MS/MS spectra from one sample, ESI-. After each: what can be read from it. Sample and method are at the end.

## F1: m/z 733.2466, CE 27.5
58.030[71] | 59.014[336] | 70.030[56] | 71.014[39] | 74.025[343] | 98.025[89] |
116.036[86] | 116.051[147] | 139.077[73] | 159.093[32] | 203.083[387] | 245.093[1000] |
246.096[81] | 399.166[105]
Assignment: Formula candidates: C34H41N2O16-, score 0.58. Top candidate: [M-H]- of C34H42N2O16. Under C34H41N2O16-: assigned ions: 399.166 C19H27O9-, 245.093 C13H13N2O3-, 203.083 C11H11N2O2-, 139.077 C8H11O2-, 116.051 C8H6N-, 116.036 C4H6NO3-, 98.025 C4H4NO2-, 74.025 C2H4NO2-, 70.030 C3H4NO-, 59.014 C2H3O2-, 58.030 C2H4NO-.

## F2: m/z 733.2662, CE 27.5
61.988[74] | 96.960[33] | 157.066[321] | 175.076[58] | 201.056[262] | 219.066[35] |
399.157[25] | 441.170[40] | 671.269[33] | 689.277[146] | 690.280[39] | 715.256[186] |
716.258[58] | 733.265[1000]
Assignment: Mass differences fit H2O to 715.256, CO2 to 689.277. Formula candidates: C44H37N4O7-, score 0.20.

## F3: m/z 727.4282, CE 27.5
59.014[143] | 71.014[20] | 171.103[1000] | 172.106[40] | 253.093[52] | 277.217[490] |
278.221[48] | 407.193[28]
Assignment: Low-mass fragments fit 171.103 C9H15O3-, 59.014 C2H3O2-.

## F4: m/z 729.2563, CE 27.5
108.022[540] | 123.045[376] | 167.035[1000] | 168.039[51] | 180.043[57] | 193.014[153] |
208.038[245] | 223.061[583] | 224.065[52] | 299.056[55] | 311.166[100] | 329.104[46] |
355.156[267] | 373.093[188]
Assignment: Formula candidates: C40H41O13-, score 0.82. Top candidate: [M-H]- of C40H42O13. Under C40H41O13-: assigned ions: 373.093 C19H17O8-, 355.156 C21H23O5-, 329.104 C18H17O6-, 311.166 C20H23O3-, 299.056 C16H11O6-, 223.061 C11H11O5-, 193.014 C9H5O5-, 167.035 C8H7O4-, 123.045 C7H7O2-.

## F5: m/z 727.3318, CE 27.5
59.014[502] "C2H3O2-" | 71.014[198] "C3H3O2-" | 87.009[82] "C3H3O3-" | 89.025[245] "C3H5O3-" | 96.960[217] | 101.024[141] "C4H5O3-" |
113.025[151] "C5H5O3-" | 235.171[96] "C15H23O2-" | 275.203[115] "C18H27O2-" | 293.212[722] "C18H29O3-" | 397.135[1000] "C15H25O12-" | 415.145[399] "C15H27O13-" |
691.351[85] | 727.333[619] "precursor"
Assignment: Best ion formula, uncertain: C33H56ClO15-. (p = 0.51).

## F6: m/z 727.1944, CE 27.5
59.014[397] "C2H3O2-" | 71.014[232] "C3H3O2-" | 85.030[588] "C4H5O2-" | 87.009[1000] "C3H3O3-" | 95.014[208] "C5H3O2-" | 97.030[321] "C5H5O2-" |
113.025[205] "C5H5O3-" | 127.040[171] "C6H7O3-" | 139.004[170] | 175.025[642] "C6H7O6-" | 199.025[399] "C8H7O6-" | 217.035[255] "C8H9O7-" |
303.072[213] "C12H15O9-" | 709.185[168] "C28H37O21- (H2O lost)"
Assignment: C28H39O22-; most likely C28H40O22 as [M-H]-. No structure assigned. (p = 0.75).

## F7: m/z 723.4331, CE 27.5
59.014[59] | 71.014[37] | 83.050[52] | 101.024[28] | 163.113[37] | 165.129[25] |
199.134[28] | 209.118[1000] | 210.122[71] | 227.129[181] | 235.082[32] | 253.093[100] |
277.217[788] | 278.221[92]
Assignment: Formula candidates: C39H63O12-, score 0.87. Under C39H63O12-: fragment formulas: 277.217 C18H29O2-, 253.093 C9H17O8-, 227.129 C12H19O4-, 209.118 C12H17O3-, 83.050 C5H7O-, 59.014 C2H3O2-.

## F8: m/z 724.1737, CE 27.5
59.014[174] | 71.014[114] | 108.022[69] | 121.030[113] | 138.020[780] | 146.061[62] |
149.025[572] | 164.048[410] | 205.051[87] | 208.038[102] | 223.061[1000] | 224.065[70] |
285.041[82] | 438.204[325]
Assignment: Low-mass fragments fit 71.014 C3H3O2-, 59.014 C2H3O2-.

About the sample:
Source given for the study: Amorpha fruticosa
Instrument: Q Exactive
Dataset: Reference metabolome of Amorpha fruticosa, several tissues, redundant spectra removed
